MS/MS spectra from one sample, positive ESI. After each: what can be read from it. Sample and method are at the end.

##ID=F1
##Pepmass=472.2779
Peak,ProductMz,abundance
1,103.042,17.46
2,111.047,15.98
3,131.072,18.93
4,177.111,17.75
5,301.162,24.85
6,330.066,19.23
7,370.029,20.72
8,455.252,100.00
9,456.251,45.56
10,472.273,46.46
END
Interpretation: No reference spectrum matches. Candidate ion formulas, none certain: C26H38N3O5+ (59% of fragment height). Mass differences fit NH3 to 455.252. Elutes at 2.7 min.

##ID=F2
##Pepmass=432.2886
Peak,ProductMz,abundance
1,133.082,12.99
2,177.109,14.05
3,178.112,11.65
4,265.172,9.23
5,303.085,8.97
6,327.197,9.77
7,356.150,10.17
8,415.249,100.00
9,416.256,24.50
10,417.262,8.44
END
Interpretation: Ion formula probably C24H38N3O4+. A better scan would help confirm this. Elutes at 2.7 min.

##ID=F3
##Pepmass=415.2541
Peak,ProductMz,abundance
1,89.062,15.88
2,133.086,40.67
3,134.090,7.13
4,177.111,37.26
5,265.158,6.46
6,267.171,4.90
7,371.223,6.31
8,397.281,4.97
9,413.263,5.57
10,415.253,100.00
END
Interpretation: [M+H]+ of C18H38O10, probably Nonaethylene glycol, OCCOCCOCCOCCOCCOCCOCCOCCOCCO. A better scan would help confirm this. Elutes at 2.8 min.
Assigned peaks: 415.253 C18H39O10+ precursor; 177.111 C8H17O4+ from *CCOCCOCCOCCO; 133.086 C6H13O3+ from *CCOCCOCCO
Ranked candidates for C18H38O10 [M+H]+: Nonaethylene glycol, OCCOCCOCCOCCOCCOCCOCCOCCOCCO (0.77); OCCOCCOCCOCC(COCCO)COCCOCCOCCO (0.05); OCCOCCOCCOCCOCCOCC(O)CCC(CO)(CO)CO (0.04); other (0.14)

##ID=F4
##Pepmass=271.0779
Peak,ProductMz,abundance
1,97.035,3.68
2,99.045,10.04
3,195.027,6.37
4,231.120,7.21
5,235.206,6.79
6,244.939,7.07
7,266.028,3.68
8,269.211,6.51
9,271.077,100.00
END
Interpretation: Ion formula C10H16NaO7+; adduct and structure open. This ion alone may not settle the call. Elutes at 2.8 min.

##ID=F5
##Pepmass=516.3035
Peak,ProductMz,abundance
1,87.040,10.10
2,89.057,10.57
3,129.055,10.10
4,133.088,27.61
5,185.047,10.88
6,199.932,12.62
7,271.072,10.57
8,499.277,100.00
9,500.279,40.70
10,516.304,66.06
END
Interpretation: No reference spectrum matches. Candidate ion formulas, none certain: C28H42N3O6+ (67% of fragment height). Mass differences fit NH3 to 499.277. Elutes at 2.8 min.

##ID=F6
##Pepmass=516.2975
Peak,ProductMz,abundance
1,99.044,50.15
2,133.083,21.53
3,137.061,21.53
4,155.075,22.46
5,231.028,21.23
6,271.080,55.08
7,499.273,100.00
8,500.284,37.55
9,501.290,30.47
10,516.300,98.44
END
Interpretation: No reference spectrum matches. Formula: undetermined. Mass differences fit NH3 to 499.273. By mass alone: 137.061 C8H9O2+. Elutes at 2.8 min.

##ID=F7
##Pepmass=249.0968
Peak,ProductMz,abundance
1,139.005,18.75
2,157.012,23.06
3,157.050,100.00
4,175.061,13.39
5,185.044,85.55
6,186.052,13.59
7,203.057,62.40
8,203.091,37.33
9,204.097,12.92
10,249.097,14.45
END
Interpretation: Ion C10H17O7+, likely [M+H]+ of C10H16O7; structure open. Likely class: Carboxylic acids and derivatives. A better scan would help confirm this. Elutes at 2.8 min.
Assigned peaks: 249.097 C10H17O7+ precursor; 203.091 C9H15O5+ (loss of CH2O2); 186.052 C8H10O5+•; 185.044 C8H9O5+ (loss of C2H8O2); 175.061 C7H11O5+ (loss of C3H6O2); 157.050 C7H9O4+ (loss of C3H8O3)
Ranked candidates for C10H16O7 [M+H]+: 5-ethoxy-3-ethoxycarbonyl-3-hydroxy-5-oxopentanoic acid, CCOC(=O)CC(O)(CC(=O)O)C(=O)OCC (0.27); CCOC(=O)CC(O)(CC(=O)OCC)C(=O)O (0.26); 2-ethoxy-2-(2-ethoxy-2-oxoethyl)butanedioic acid, CCOC(=O)CC(CC(=O)O)(OCC)C(=O)O (0.05); other (0.42)

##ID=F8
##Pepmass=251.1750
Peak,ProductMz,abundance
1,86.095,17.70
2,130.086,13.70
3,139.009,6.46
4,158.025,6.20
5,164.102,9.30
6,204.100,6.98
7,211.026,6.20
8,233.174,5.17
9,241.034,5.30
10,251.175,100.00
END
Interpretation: Ion formula C14H23N2O2+; adduct and structure open. Elutes at 2.9 min.

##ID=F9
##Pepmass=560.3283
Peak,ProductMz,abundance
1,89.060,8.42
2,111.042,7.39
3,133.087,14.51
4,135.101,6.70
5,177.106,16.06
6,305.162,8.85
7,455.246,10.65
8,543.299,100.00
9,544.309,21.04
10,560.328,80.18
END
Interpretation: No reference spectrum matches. Formula: undetermined. Mass differences fit NH3 to 543.299. By mass alone: 135.101 C6H15O3+, 89.060 C4H9O2+. Elutes at 2.9 min.

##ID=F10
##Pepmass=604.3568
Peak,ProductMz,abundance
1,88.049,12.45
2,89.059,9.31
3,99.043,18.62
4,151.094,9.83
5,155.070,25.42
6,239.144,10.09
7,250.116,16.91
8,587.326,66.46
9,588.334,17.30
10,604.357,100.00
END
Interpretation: Ion C26H54NO14+, likely [M+NH4]+ of C26H50O14; structure open. A better scan would help confirm this. Elutes at 2.9 min.
Assigned peaks: 604.357 C26H54NO14+ precursor; 587.326 C26H51O14+ (loss of NH3); 239.144 C17H19O+; 155.070 C8H11O3+; 89.059 C4H9O2+
Ranked candidates for C26H50O14 [M+NH4]+: OCCOCCOCCOCCOCCOC1COC2C(OCCOCCOCCOCCOCCO)COC12 (in silico) (0.07); O=C(CCCCC(=O)OCCOCCOCCOCCOCCO)OCCOCCOCCOCCOCCO (in silico) (0.03); other (0.90)

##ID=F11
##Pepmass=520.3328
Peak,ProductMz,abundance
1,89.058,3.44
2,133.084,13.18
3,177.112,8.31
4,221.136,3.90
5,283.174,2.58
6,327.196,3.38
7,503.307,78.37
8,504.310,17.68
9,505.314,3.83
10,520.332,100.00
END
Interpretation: [M+NH4]+ of C22H46O12, probably undecaethylene glycol, OCCOCCOCCOCCOCCOCCOCCOCCOCCOCCOCCO. Likely class: Organooxygen compounds. Elutes at 3.0 min.
Assigned peaks: 520.332 C22H50NO12+ precursor; 503.307 C22H47O12+ (loss of NH3); 177.112 C8H17O4+ from *CCOCCOCCOCCO; 89.058 C4H9O2+ from *CCOCCO
Ranked candidates for C22H46O12 [M+NH4]+: undecaethylene glycol, OCCOCCOCCOCCOCCOCCOCCOCCOCCOCCOCCO (0.86); other (0.14)

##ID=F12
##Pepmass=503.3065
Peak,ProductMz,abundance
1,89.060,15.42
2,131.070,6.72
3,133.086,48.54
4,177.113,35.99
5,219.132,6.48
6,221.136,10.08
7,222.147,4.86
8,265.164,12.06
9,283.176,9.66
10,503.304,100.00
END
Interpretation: [M+H]+ of C22H46O12, probably undecaethylene glycol, OCCOCCOCCOCCOCCOCCOCCOCCOCCOCCOCCO. Likely class: Organooxygen compounds. Elutes at 3.0 min.
Assigned peaks: 503.304 C22H47O12+ precursor; 283.176 C12H27O7+ from *OCCOCCOCCOCCOCCOCCO; 265.164 C12H25O6+ from *CCOCCOCCOCCOCCOCCO; 177.113 C8H17O4+ from *CCOCCOCCOCCO; 133.086 C6H13O3+ from *CCOCCOCCO; 131.070 C6H11O3+; 89.060 C4H9O2+ from *CCOCCO
Ranked candidates for C22H46O12 [M+H]+: undecaethylene glycol, OCCOCCOCCOCCOCCOCCOCCOCCOCCOCCOCCO (0.83); other (0.17)

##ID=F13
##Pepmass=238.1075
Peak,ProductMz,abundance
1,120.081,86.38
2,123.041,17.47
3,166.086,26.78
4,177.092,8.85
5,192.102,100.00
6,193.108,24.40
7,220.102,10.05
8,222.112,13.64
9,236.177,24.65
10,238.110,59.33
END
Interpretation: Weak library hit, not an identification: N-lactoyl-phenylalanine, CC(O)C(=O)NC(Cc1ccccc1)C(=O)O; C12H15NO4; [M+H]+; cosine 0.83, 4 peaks. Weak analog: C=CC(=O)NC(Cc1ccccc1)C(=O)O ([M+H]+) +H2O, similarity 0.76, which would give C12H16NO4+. Candidate ion formulas, none certain: C12H16NO4+ (61% of fragment height). Top candidate: [M+H]+ of C12H15NO4. If C12H16NO4+: main product ions: 192.102 C11H14NO2+, 177.092 C11H13O2+, 166.086 C9H12NO2+, 120.081 C8H10N+. Mass differences fit CH2O2 to 192.102. Elutes at 3.0 min.

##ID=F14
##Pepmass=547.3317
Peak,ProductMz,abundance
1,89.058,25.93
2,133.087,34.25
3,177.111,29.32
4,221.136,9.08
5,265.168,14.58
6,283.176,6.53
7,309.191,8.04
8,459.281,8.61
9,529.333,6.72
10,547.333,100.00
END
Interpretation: Ion formula C24H51O13+; adduct and structure open. A better scan would help confirm this. Elutes at 3.0 min.

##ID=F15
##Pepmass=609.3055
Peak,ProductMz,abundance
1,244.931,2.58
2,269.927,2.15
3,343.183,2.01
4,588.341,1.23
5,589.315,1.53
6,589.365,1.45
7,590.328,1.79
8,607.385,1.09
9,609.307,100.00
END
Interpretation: Ion formula probably C26H50NaO14+. This ion alone may not settle the call. Elutes at 3.0 min.

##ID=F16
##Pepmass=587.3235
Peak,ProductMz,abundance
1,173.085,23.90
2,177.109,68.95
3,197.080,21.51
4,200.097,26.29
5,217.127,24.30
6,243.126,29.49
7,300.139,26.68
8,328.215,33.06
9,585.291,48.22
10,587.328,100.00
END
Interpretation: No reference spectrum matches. Formula: undetermined. Elutes at 3.0 min.

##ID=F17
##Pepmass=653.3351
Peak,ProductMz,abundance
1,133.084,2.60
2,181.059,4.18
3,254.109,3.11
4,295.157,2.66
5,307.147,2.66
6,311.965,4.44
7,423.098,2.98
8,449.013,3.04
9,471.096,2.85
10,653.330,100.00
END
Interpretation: Ion formula C28H54NaO15+; adduct and structure open. This ion alone may not settle the call. Elutes at 3.0 min.

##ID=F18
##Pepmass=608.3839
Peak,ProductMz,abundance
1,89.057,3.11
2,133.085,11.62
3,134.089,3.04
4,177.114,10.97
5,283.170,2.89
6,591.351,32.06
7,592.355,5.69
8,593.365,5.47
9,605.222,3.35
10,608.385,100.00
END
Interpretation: Ion formula probably C26H58NO14+. Elutes at 3.1 min.

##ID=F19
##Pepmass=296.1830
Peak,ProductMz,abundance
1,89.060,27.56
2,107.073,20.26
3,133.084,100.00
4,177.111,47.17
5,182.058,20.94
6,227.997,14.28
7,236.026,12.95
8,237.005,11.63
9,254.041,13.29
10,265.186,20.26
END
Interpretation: Ion formula probably C16H26NO4+. A better scan would help confirm this. Some main peaks are unassigned, so the spectrum may be mixed. Elutes at 3.1 min.

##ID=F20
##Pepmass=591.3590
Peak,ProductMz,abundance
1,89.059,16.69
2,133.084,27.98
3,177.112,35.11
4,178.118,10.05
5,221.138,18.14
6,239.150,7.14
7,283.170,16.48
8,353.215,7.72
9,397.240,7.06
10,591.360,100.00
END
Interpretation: [M+H]+ of C26H54O14, probably HO-PEG13-OH, OCCOCCOCCOCCOCCOCCOCCOCCOCCOCCOCCOCCOCCO. Likely class: Organooxygen compounds. Elutes at 3.1 min.
Assigned peaks: 591.360 C26H55O14+ precursor; 397.240 C18H37O9+ from *CCOCCOCCOCCOCCOCCOCCOCCOCCO; 353.215 C16H33O8+ from *CCOCCOCCOCCOCCOCCOCCOCCO; 283.170 C19H23O2+; 239.150 C10H23O6+ from *OCCOCCOCCOCCOCCO; 221.138 C10H21O5+ from *CCOCCOCCOCCOCCO; 177.112 C8H17O4+ from *CCOCCOCCOCCO; 89.059 C4H9O2+ from *CCOCCO
Ranked candidates for C26H54O14 [M+H]+: HO-PEG13-OH, OCCOCCOCCOCCOCCOCCOCCOCCOCCOCCOCCOCCOCCO (0.88); other (0.12)

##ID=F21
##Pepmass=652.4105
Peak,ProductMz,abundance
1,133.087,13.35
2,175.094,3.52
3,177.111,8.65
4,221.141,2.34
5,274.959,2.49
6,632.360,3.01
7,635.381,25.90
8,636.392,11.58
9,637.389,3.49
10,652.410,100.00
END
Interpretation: [M+NH4]+ of C28H58O15, probably HO-PEG14-OH, OCCOCCOCCOCCOCCOCCOCCOCCOCCOCCOCCOCCOCCOCCO. A better scan would help confirm this. Elutes at 3.1 min.
Assigned peaks: 652.410 C28H62NO15+ precursor; 635.381 C28H59O15+ (loss of NH3); 177.111 C8H17O4+ from *CCOCCOCCOCCO; 133.087 C6H13O3+ from *CCOCCOCCO
Ranked candidates for C28H58O15 [M+NH4]+: HO-PEG14-OH, OCCOCCOCCOCCOCCOCCOCCOCCOCCOCCOCCOCCOCCOCCO (0.78); other (0.22)

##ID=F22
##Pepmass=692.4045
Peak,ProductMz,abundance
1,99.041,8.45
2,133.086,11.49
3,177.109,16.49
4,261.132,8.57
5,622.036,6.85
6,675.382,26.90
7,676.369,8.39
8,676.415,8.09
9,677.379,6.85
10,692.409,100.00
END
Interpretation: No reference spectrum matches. Formula: undetermined. Elutes at 3.1 min.

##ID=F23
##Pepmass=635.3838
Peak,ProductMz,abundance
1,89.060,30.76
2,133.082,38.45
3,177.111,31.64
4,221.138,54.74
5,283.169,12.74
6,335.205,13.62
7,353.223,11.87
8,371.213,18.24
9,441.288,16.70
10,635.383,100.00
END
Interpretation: [M+H]+ of C28H58O15, probably HO-PEG14-OH, OCCOCCOCCOCCOCCOCCOCCOCCOCCOCCOCCOCCOCCOCCO. Elutes at 3.2 min.

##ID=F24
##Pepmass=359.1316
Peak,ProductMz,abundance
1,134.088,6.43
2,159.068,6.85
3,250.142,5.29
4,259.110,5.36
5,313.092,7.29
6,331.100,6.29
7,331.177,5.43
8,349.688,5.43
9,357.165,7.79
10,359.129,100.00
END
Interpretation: Ion formula probably C14H24NaO9+. This ion alone may not settle the call. Elutes at 3.2 min.

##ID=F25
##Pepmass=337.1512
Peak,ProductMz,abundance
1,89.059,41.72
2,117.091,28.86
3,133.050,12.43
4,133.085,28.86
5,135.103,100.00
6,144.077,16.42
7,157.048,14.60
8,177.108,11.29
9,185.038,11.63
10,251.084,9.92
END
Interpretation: Ion formula C14H25O9+; adduct and structure open. A better scan would help confirm this. Elutes at 3.2 min.

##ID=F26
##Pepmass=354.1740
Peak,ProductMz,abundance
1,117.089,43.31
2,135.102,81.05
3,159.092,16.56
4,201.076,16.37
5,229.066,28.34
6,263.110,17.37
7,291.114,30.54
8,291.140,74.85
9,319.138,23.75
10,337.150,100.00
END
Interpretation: Ion formula probably C14H28NO9+. A better scan would help confirm this. Some main peaks are unassigned, so the spectrum may be mixed. Elutes at 3.2 min.

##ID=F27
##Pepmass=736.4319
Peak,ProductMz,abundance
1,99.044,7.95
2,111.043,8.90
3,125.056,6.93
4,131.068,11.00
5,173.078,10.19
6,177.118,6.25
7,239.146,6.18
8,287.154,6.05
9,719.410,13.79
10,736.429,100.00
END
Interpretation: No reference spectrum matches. Formula: undetermined. Elutes at 3.2 min.

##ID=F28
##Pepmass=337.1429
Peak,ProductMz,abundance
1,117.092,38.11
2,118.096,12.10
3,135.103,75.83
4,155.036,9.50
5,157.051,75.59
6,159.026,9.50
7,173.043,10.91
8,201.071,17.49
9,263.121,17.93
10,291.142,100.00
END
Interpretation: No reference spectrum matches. Formula: undetermined. By mass alone: 117.092 C6H13O2+. Elutes at 3.2 min.

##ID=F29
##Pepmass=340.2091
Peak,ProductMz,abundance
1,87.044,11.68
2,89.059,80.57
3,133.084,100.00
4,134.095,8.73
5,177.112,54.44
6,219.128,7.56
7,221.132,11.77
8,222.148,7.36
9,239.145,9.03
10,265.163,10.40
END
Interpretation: Ion formula probably C16H31NNaO5+. This ion alone may not settle the call. Elutes at 3.2 min.
Assigned peaks: 177.112 C8H17O4+; 134.095 C9H12N+; 89.059 C4H9O2+; 87.044 C4H7O2+

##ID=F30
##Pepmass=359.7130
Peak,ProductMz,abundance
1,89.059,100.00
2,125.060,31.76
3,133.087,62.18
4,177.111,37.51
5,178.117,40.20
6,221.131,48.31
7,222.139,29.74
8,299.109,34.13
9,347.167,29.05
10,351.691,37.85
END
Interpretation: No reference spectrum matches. Formula: undetermined. By mass alone: 133.087 C6H13O3+, 89.059 C4H9O2+. Possible markers: 133.087 (polyethylene glycol unit), 89.059 (polyethylene glycol unit). Elutes at 3.2 min.

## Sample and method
Organism: Homo sapiens
Instrument: maXis
Preparation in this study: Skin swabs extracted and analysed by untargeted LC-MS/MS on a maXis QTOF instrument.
Clinical group: psoriasis
Material: skin swab
Project: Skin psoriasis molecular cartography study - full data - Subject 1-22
